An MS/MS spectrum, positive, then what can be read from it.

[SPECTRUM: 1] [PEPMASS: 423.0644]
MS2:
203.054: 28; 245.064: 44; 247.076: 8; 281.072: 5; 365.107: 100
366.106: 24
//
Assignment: Formula candidates: C14H21ClNaO11+ (score 0.11, explains 85%). RT = 0.3 min

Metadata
Source given for the study: food metagenome
Acquired on: maXis
Study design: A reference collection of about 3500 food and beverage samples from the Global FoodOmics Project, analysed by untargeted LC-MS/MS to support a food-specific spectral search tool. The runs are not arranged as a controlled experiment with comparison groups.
Method: C18 RP-UHPLC, Bruker maXis Impact Q-TOF, positive mode LC-MS/MS
Material: food and beverage
Extract: ethanol
Project: Global Foodomics dataset 3500
Tags: food
Repository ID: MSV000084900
